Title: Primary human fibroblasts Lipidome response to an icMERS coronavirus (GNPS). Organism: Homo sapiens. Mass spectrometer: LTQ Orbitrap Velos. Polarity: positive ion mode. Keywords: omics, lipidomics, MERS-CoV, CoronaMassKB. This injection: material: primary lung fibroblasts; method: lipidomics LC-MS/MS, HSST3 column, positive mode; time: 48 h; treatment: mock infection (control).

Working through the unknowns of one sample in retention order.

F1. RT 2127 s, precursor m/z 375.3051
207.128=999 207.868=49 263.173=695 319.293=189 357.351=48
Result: Best ion formula, uncertain: C28H39+. This scan alone may not settle the call. Some main peaks are unassigned, so the spectrum may be mixed.

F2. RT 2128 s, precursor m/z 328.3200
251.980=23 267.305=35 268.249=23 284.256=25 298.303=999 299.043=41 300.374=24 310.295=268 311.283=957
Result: Best ion formula, uncertain: C20H42NO2+.

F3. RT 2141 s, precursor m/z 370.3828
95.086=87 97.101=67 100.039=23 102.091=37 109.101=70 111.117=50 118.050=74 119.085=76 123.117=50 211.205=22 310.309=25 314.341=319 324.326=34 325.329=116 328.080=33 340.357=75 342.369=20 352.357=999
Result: Small ions: 119.085 C9H11+, 118.050 C4H8NO3+, 109.101 C8H13+, 97.101 C7H13+, 95.086 C7H11+. Formula: undetermined. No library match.

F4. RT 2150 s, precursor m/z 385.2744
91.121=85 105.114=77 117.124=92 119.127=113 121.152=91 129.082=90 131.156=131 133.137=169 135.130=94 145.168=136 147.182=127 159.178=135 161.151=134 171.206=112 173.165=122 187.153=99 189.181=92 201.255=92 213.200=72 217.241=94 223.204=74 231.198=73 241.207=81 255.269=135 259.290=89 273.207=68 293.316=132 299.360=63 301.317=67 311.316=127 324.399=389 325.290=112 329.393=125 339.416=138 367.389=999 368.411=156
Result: The ion is C25H37O3+. This scan alone may not settle the call.

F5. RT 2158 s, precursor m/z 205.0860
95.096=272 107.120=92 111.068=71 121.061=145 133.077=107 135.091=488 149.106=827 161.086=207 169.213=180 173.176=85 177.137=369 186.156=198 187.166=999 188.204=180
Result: The ion is C12H13O3+. This scan alone may not settle the call. Some main peaks are unassigned, so the spectrum may be mixed.

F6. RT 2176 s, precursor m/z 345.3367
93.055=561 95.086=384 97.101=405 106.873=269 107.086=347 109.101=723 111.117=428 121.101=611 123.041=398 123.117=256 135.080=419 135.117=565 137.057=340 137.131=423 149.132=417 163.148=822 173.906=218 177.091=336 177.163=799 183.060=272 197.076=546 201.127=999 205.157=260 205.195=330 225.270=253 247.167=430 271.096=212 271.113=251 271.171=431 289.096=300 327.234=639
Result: Small ions: 135.117 C10H15+, 123.117 C9H15+, 121.101 C9H13+, 111.117 C8H15+, 109.101 C8H13+, 107.086 C8H11+, 97.101 C7H13+, 95.086 C7H11+, 93.055 C3H9O3+. Formula: undetermined. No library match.

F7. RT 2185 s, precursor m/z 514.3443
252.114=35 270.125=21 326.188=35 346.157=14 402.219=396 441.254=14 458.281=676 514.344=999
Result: Neutral losses: C4H8 to 458.281. Candidate ion formulas, none certain: C31H49NO3P+ 0.14. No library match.

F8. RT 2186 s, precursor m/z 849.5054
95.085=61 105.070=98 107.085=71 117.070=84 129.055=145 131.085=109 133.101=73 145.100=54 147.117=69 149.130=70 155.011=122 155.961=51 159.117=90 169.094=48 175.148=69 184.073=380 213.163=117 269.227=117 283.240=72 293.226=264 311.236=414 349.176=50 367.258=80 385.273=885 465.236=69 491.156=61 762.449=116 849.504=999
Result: Small ions: 159.117 C12H15+, 147.117 C11H15+, 133.101 C10H13+, 131.085 C10H11+, 117.070 C9H9+, 107.085 C8H11+, 105.070 C8H9+. Formula: undetermined. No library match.

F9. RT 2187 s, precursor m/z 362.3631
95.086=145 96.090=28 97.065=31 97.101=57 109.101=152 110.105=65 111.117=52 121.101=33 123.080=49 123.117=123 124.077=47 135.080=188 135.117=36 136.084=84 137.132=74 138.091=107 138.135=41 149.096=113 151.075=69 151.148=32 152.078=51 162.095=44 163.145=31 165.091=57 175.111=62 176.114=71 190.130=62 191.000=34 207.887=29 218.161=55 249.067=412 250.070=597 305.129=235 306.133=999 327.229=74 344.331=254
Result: Small ions: 137.132 C10H17+, 123.117 C9H15+, 111.117 C8H15+, 109.101 C8H13+, 97.101 C7H13+, 95.086 C7H11+. Formula: undetermined. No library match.

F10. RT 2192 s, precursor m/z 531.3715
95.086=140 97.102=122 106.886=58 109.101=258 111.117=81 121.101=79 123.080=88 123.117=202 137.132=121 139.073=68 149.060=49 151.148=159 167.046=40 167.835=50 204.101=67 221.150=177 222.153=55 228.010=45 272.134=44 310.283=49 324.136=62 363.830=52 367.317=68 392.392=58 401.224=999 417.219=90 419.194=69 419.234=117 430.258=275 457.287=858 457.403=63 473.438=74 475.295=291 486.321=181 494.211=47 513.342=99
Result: Small ions: 151.148 C11H19+, 137.132 C10H17+, 123.117 C9H15+, 121.101 C9H13+, 111.117 C8H15+, 109.101 C8H13+, 97.102 C7H13+, 95.086 C7H11+. Formula: undetermined. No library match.

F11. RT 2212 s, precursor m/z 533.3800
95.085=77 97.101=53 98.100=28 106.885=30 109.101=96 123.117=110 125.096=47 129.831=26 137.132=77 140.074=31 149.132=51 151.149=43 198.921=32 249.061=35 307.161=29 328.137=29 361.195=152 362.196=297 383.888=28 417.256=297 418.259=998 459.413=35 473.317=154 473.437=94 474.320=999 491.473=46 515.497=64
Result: Small ions: 137.132 C10H17+, 123.117 C9H15+, 109.101 C8H13+, 97.101 C7H13+, 95.085 C7H11+. Candidate ion formulas, none certain: C27H53N2O8+ 0.11. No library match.

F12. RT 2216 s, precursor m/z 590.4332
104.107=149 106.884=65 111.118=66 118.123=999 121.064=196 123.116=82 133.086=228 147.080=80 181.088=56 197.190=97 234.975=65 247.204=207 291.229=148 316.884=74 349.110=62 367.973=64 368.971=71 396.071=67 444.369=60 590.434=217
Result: Small ions: 123.116 C9H15+, 118.123 C6H16NO+, 104.107 C5H14NO+. Candidate ion formulas, none certain: C35H61NO4P+ 0.12. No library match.

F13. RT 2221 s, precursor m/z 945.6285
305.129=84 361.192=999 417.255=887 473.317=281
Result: Best ion formula, uncertain: C58H91O6P2+. Likely class: Benzene and substituted derivatives. (p = 0.65).
Structure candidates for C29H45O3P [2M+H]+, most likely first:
  bis(2,4-ditert-butylphenyl) methyl phosphite, COP(Oc1ccc(C(C)(C)C)cc1C(C)(C)C)Oc1ccc(C(C)(C)C)cc1C(C)(C)C, p=0.29
  CC(C)(C)c1ccc(OP(C)(=O)Oc2ccc(C(C)(C)C)cc2C(C)(C)C)c(C(C)(C)C)c1, p=0.11
  something else, p=0.60

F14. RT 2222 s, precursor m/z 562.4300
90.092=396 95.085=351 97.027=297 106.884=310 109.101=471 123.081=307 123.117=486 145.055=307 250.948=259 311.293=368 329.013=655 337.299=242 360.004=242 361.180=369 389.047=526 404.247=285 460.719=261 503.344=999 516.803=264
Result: Small ions: 123.117 C9H15+, 123.081 C8H11O+, 109.101 C8H13+, 95.085 C7H11+, 90.092 C4H12NO+. Formula: undetermined. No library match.

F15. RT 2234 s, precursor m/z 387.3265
149.060=22 173.096=220[C12H13O+] 177.091=39 201.127=999[C14H17O+ loss of C12H26O] 219.138=71[C14H19O2+ loss of C12H24] 387.325=927[precursor]
Result: Best ion formula, uncertain: C26H43O2+. (p = 0.64)

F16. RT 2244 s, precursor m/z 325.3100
95.086=250[C7H11+] 97.101=999[C7H13+] 109.101=258[C8H13+] 111.117=890[C8H15+] 123.117=170[C9H15+] 125.132=397[C9H17+] 135.080=143 289.289=309[C21H37+ loss of 2 H2O] 307.300=294[C21H39O+ loss of H2O]
Result: Ion C21H41O2+, likely [M+H]+ of C21H40O2; structure open. (p = 0.78)
